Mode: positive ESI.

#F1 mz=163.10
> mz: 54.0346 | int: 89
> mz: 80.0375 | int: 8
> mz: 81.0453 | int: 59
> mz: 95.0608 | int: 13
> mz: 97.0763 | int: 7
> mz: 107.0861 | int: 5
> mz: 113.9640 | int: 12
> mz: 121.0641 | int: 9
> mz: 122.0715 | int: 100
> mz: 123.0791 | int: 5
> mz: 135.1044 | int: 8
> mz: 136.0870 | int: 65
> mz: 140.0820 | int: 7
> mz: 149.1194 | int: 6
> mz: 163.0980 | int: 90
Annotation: By mass alone: 122.0715 C6H8N3+, 95.0608 C5H7N2+, 81.0453 C4H5N2+. No formula scored well. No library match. RT 602 s.

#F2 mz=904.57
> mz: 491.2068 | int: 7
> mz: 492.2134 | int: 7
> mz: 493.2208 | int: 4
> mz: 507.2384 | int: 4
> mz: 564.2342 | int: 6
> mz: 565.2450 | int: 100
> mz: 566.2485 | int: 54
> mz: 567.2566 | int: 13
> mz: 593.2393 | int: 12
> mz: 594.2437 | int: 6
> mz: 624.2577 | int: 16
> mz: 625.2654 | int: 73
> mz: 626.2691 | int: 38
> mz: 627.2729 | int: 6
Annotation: Best ion formula, uncertain: C55H75N4O7+. Class: Tetrapyrroles and derivatives. The selected precursor is its M+1 isotope peak. Confidence 0.71. RT 603 s.

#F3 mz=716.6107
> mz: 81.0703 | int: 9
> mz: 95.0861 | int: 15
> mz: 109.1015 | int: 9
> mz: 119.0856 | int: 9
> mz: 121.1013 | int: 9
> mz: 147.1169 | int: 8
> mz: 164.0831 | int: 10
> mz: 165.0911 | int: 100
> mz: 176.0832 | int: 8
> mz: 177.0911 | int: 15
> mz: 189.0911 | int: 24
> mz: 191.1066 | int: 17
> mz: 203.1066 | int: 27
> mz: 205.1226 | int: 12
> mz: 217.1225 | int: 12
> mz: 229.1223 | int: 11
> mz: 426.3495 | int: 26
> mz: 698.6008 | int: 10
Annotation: By mass alone: 147.1169 C11H15+, 119.0856 C9H11+, 109.1015 C8H13+, 95.0861 C7H11+, 81.0703 C6H9+. No formula scored well. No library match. RT 604 s.

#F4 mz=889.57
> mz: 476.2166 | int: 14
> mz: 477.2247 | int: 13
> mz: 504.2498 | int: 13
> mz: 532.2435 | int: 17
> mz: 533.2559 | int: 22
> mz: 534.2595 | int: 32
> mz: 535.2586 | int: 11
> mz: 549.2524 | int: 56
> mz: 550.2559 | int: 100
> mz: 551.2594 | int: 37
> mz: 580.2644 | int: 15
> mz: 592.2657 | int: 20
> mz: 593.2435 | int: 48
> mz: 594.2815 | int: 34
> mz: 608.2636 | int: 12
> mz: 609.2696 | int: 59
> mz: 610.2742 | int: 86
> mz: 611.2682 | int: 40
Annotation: No formula scored well. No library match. RT 604 s.

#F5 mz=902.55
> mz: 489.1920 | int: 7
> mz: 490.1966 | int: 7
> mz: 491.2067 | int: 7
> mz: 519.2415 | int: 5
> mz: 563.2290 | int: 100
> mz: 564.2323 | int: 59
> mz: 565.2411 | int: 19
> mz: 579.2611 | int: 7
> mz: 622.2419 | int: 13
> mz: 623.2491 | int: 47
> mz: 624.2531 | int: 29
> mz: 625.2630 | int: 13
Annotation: Best ion formula, uncertain: C55H73N4O7+. The selected precursor is its M+1 isotope peak. Confidence 0.64. RT 604 s.

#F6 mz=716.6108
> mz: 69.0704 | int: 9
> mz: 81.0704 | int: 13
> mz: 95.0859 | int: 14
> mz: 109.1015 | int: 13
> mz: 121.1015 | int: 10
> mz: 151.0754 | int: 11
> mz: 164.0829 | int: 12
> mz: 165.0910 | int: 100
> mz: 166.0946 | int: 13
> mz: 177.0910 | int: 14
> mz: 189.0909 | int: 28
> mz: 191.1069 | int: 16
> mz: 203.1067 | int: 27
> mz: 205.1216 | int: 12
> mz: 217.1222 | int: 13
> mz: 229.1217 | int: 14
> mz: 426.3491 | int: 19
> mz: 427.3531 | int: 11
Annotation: By mass alone: 109.1015 C8H13+, 95.0859 C7H11+, 81.0704 C6H9+, 69.0704 C5H9+. No formula scored well. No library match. RT 604 s.

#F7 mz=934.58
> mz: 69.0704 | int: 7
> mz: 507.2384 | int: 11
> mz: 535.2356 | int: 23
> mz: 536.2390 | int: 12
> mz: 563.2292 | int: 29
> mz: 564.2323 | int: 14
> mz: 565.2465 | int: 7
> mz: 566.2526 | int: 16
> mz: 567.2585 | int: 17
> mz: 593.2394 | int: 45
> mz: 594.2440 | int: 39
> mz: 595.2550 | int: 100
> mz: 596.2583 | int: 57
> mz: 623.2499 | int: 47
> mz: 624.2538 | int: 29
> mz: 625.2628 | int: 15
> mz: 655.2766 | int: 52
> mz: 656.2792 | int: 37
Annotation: By mass alone: 69.0704 C5H9+. No formula scored well. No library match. RT 606 s.

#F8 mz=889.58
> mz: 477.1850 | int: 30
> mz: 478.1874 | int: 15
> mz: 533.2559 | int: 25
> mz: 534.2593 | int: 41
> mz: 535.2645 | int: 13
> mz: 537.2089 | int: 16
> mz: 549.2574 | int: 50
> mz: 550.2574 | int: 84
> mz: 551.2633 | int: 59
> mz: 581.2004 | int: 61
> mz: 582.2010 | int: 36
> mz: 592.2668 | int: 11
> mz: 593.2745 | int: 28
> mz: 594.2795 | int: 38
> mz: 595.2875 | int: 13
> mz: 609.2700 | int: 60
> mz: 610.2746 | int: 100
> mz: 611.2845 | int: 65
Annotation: No formula scored well. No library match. RT 607 s.

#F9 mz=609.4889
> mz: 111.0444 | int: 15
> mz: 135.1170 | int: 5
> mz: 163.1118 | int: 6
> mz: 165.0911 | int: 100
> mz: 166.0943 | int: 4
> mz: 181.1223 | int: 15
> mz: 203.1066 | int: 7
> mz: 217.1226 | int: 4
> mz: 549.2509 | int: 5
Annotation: By mass alone: 163.1118 C11H15O+, 111.0444 C6H7O2+. No formula scored well. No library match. RT 607 s.

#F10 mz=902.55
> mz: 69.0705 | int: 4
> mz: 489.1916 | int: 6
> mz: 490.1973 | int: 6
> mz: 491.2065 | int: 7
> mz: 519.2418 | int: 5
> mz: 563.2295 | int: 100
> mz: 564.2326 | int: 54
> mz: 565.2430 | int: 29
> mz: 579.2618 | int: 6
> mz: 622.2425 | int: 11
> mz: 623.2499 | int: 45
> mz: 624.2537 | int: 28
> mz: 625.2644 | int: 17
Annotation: Best ion formula, uncertain: C55H73N4O7+. The selected precursor is its M+1 isotope peak. Confidence 0.63. RT 608 s.

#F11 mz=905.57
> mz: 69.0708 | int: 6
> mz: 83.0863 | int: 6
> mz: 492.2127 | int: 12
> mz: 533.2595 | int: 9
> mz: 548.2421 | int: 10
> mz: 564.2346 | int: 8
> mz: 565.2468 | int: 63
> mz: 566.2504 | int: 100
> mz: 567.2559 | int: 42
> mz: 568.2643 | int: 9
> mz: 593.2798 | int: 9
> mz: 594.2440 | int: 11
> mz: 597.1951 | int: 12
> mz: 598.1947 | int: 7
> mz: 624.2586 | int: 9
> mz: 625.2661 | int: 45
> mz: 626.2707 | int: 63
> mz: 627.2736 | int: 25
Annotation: Best ion formula, uncertain: C55H75N4O7+. The selected precursor is its M+2 isotope peak. RT 608 s.

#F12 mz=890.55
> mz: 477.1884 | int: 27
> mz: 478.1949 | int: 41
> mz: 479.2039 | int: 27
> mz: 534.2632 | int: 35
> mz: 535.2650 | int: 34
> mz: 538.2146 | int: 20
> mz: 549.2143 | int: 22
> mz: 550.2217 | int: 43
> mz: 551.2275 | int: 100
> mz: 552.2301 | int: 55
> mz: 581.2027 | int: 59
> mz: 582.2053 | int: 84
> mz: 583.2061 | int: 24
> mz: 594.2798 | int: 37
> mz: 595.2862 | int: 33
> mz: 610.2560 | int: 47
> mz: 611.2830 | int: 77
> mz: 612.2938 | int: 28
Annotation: Best ion formula, uncertain: C54H73N4O7+. The selected precursor is its M+1 isotope peak. RT 608 s.

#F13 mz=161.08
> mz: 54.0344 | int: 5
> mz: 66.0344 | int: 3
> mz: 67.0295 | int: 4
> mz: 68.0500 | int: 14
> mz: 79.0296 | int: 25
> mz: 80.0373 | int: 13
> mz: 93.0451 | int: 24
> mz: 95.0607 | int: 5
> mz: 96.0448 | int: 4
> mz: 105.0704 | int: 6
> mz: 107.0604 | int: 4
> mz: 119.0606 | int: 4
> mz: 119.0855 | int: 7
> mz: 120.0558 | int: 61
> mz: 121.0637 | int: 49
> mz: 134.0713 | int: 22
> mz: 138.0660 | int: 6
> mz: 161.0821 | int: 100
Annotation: By mass alone: 107.0604 C6H7N2+, 96.0448 C5H6NO+, 95.0607 C5H7N2+, 93.0451 C5H5N2+, 79.0296 C4H3N2+, 68.0500 C4H6N+, 67.0295 C3H3N2+, 66.0344 C4H4N+, 54.0344 C3H4N+. No formula scored well. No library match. RT 609 s.

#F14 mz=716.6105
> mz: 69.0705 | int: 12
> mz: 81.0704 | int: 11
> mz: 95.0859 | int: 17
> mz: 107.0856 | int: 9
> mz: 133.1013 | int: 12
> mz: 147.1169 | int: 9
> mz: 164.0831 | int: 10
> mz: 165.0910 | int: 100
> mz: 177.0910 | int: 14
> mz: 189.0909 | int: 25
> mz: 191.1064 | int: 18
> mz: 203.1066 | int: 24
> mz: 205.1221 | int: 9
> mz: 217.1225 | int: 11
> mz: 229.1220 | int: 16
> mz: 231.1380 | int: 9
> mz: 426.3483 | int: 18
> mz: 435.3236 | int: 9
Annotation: By mass alone: 147.1169 C11H15+, 107.0856 C8H11+, 95.0859 C7H11+, 81.0704 C6H9+, 69.0705 C5H9+. No formula scored well. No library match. RT 610 s.

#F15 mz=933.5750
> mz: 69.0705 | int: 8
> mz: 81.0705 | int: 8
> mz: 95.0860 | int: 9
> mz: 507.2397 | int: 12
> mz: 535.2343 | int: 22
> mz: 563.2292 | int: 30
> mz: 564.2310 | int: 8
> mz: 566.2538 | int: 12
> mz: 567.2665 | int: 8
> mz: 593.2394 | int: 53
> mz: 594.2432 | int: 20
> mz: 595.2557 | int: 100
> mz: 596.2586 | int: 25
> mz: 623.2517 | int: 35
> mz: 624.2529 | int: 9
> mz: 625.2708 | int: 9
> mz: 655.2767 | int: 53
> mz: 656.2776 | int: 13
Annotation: By mass alone: 95.0860 C7H11+, 81.0705 C6H9+, 69.0705 C5H9+. No formula scored well. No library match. RT 610 s.

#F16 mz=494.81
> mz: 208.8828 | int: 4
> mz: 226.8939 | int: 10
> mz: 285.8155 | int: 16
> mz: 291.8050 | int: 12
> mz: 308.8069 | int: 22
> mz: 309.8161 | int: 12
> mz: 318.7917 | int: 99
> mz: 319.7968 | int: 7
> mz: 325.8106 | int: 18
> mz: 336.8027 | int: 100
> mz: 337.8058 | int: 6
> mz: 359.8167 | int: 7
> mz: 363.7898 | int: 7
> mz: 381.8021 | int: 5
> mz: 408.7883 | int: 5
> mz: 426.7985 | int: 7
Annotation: Reads as inorganic or metal-containing ion. Confidence 0.80. RT 610 s.

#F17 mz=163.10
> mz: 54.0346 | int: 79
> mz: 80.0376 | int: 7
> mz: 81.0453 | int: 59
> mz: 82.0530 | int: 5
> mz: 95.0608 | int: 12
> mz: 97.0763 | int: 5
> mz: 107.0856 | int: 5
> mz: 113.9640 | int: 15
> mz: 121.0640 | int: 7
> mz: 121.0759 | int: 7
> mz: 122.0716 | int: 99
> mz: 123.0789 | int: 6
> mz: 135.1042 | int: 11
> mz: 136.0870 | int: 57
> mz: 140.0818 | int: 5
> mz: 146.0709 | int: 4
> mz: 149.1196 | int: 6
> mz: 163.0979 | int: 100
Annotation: By mass alone: 122.0716 C6H8N3+, 95.0608 C5H7N2+, 81.0453 C4H5N2+. No formula scored well. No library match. RT 611 s.

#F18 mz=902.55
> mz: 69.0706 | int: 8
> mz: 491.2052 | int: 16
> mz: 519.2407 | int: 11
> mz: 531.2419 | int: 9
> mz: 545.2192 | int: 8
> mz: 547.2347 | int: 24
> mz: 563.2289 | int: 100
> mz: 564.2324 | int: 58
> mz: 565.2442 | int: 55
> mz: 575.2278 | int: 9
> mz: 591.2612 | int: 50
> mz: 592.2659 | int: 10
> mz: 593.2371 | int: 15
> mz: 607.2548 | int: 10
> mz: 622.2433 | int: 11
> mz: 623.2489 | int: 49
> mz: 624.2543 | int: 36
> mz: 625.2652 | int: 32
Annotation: Best ion formula, uncertain: C55H73N4O7+. The selected precursor is its M+1 isotope peak. Confidence 0.71. RT 611 s.

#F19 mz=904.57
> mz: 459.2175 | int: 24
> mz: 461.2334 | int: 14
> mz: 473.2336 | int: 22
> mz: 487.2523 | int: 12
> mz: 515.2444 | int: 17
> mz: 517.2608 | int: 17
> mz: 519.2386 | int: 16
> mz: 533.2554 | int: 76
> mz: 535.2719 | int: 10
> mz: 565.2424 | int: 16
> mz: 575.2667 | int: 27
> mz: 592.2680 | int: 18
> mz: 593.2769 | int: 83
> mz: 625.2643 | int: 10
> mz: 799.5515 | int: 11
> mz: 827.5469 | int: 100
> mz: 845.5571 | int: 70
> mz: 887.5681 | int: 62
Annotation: Best ion formula, uncertain: C55H75N4O7+. The selected precursor is its M+1 isotope peak. Confidence 0.55. RT 613 s.

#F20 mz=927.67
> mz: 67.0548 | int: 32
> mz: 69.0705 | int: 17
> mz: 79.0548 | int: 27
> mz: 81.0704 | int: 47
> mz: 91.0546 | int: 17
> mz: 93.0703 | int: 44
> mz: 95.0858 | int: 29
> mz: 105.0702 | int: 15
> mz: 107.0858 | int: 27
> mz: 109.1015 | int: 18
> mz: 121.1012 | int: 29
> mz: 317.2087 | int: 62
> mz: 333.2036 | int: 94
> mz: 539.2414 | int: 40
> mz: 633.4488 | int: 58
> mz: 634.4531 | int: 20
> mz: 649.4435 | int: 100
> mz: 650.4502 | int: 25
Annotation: By mass alone: 109.1015 C8H13+, 107.0858 C8H11+, 105.0702 C8H9+, 95.0858 C7H11+, 93.0703 C7H9+, 91.0546 C7H7+, 81.0704 C6H9+, 79.0548 C6H7+, 69.0705 C5H9+, 67.0548 C5H7+. No formula scored well. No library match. RT 613 s.

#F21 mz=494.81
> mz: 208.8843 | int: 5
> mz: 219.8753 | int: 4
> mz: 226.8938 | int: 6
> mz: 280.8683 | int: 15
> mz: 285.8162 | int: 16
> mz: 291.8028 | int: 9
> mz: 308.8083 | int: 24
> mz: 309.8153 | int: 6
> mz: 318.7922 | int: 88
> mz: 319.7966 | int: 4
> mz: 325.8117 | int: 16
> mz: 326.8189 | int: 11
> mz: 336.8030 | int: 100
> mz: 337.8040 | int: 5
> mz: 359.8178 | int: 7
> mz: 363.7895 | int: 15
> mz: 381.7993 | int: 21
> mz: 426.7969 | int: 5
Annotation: Reads as inorganic or metal-containing ion. Confidence 0.80. RT 614 s.

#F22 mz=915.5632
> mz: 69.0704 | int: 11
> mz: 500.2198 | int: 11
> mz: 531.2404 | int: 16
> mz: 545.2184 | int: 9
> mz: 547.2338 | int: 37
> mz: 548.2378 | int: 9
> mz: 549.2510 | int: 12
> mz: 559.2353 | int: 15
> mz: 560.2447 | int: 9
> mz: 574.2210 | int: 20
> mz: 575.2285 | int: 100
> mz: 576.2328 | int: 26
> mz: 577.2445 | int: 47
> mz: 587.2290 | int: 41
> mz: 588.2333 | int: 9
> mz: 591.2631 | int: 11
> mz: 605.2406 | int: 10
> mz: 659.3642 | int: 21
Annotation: By mass alone: 69.0704 C5H9+. No formula scored well. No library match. RT 614 s.

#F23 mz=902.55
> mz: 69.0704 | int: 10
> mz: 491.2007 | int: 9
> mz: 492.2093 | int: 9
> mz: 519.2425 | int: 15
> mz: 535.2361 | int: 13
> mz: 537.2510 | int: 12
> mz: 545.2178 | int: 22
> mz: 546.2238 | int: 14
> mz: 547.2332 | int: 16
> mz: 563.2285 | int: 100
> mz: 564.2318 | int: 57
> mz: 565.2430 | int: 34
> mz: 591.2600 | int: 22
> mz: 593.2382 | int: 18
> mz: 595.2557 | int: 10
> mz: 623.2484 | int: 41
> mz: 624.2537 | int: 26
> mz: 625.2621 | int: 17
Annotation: Tentatively C=Cc1c(C)c2cc3nc(c4c5[nH]c(cc6nc(cc1[nH]2)C(C=O)=C6CC)c(C)c5C(=O)C4(O)C(=O)OC)C(CCC(=O)OCC=C(C)CCCC(C)CCCC(C)CCCC(C)C)C3C or a related isomer (C55H72N4O7, [M+H]+). The selected precursor is its M+1 isotope peak. Confidence 0.57. RT 615 s.

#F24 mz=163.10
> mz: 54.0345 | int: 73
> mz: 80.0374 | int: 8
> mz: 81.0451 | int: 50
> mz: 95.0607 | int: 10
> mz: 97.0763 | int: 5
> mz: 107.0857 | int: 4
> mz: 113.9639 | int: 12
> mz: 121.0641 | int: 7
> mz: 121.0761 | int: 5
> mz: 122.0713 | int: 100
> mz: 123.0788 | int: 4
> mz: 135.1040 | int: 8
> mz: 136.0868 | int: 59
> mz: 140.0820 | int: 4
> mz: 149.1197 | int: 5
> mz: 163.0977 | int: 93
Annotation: By mass alone: 95.0607 C5H7N2+, 81.0451 C4H5N2+. No formula scored well. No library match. RT 615 s.

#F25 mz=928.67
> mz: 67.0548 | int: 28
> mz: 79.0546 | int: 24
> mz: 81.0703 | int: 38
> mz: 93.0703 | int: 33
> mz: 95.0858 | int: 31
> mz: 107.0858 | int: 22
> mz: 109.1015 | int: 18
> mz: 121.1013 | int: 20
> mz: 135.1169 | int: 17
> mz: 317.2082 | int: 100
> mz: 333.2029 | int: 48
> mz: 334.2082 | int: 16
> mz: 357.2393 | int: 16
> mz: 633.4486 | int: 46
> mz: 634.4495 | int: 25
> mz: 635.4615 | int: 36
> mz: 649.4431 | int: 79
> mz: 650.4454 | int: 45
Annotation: Best ion formula, uncertain: C57H92NaO8+. RT 615 s.

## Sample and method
Organism: Euphorbiaceae
Instrument: Q-Exactive Plus
Preparation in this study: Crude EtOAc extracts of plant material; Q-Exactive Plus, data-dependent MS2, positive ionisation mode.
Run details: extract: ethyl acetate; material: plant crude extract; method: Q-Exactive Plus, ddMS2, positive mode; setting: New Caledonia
Project: New Caledonian Euphorbiaceae part1
